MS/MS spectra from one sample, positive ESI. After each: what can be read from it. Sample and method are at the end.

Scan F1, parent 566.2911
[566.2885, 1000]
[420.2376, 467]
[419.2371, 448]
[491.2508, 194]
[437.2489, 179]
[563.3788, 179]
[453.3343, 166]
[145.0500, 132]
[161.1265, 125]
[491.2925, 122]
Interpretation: Mass differences fit C5H7NO3 to 437.2489. No formula scored well. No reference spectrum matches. RT = 7.0 min

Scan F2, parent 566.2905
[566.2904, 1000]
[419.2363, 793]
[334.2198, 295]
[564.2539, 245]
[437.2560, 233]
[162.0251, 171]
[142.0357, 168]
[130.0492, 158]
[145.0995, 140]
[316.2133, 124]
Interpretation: No formula scored well. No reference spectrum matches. RT = 7.1 min

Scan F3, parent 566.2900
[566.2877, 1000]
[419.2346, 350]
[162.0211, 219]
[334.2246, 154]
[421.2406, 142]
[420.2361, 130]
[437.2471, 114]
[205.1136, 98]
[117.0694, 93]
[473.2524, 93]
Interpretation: Mass differences fit C5H7NO3 to 437.2471. No formula scored well. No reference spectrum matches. RT = 7.1 min

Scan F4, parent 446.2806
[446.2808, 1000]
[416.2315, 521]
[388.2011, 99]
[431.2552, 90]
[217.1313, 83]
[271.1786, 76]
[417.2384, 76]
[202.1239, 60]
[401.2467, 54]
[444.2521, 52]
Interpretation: Likely formula C28H35N3O2 ([M+H]+, ion C28H36N3O2+). A better scan would help confirm this. RT = 7.2 min.
Peaks: 446.2808 = C28H36N3O2+ (precursor); 431.2552 = C27H33N3O2+•; 417.2384 = C26H31N3O2+•; 416.2315 = C26H30N3O2+ (C2H6 lost); 388.2011 = C24H26N3O2+ (C4H10 lost); 271.1786 = C17H23N2O+; 217.1313 = C13H17N2O+

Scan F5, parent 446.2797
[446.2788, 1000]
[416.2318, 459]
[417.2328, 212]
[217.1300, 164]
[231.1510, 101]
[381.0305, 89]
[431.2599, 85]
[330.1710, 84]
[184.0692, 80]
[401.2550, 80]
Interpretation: Ion formula probably C28H36N3O2+. RT = 7.2 min

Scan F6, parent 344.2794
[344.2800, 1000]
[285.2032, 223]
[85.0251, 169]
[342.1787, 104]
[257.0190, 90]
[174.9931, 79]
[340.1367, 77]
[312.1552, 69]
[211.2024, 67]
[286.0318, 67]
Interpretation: Ion formula probably C19H38NO4+. RT = 7.2 min

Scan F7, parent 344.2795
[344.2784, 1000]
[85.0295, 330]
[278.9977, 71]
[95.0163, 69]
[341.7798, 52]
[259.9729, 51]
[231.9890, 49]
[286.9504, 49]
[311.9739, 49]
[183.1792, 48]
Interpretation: Ion formula probably C19H38NO4+. RT = 7.2 min

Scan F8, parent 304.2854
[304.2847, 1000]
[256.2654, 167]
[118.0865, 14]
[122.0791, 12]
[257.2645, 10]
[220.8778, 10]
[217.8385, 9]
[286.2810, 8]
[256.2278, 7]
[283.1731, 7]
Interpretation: The ion is C17H38NO3+. A better scan would help confirm this. RT = 7.3 min

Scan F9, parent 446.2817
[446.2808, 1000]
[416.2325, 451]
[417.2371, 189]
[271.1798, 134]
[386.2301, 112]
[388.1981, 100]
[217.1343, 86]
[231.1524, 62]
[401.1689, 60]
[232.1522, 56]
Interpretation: Likely formula C28H35N3O2 ([M+H]+, ion C28H36N3O2+). A better scan would help confirm this. RT = 7.3 min.
Peaks: 446.2808 = C28H36N3O2+ (precursor); 416.2325 = C26H30N3O2+ (C2H6 lost); 388.1981 = C24H26N3O2+ (C4H10 lost); 271.1798 = C17H23N2O+; 217.1343 = C13H17N2O+

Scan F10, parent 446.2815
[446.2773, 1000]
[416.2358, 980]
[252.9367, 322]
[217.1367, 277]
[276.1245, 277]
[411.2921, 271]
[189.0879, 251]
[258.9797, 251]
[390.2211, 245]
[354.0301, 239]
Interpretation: Ion formula probably C28H36N3O2+. A better scan would help confirm this. RT = 7.3 min

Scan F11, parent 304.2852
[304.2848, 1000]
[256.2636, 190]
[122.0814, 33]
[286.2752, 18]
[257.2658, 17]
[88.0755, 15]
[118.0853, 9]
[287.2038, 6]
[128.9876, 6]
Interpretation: [M+H]+ of C17H37NO3; a weak lead is N,N-bis(2-hydroxyethyl)tridecan-1-amine oxide, CCCCCCCCCCCCC[N+]([O-])(CCO)CCO or something close to it. RT = 7.3 min.
Peaks: 304.2848 = C17H38NO3+ (precursor); 256.2636 = C16H34NO+ (CH4O2 lost); 122.0814 = C4H12NO3+; 118.0853 = C5H12NO2+; 88.0755 = C4H10NO+
Possible structures for C17H37NO3 [M+H]+ (probability): N,N-bis(2-hydroxyethyl)tridecan-1-amine oxide, CCCCCCCCCCCCC[N+]([O-])(CCO)CCO 0.40; something else 0.60

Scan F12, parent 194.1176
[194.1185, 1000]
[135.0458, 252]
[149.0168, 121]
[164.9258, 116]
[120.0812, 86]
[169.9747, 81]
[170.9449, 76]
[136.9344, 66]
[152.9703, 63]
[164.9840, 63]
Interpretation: Likely formula C11H15NO2 ([M+H]+, ion C11H16NO2+). RT = 7.3 min

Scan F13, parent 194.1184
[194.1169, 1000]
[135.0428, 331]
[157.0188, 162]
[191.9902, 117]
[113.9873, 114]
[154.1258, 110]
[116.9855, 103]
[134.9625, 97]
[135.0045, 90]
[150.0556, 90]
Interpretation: The ion is C11H16NO2+. A better scan would help confirm this. RT = 7.4 min

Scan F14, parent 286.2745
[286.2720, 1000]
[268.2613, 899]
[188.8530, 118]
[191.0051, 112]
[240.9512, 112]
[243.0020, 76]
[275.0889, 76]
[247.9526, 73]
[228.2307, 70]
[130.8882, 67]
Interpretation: Likely formula C17H35NO2 ([M+H]+, ion C17H36NO2+). RT = 7.4 min.
Peaks: 286.2720 = C17H36NO2+ (precursor); 268.2613 = C17H34NO+ (H2O lost); 228.2307 = C14H30NO+ (C3H6O lost)

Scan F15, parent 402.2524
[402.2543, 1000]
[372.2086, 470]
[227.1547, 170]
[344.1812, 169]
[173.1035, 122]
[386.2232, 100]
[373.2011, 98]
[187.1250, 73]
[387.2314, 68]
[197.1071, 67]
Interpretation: Ion formula probably C26H32N3O+. RT = 7.4 min

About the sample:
Sample origin: Mus musculus
Instrument: maXis
Run details: health: autism spectrum disorder model
Project: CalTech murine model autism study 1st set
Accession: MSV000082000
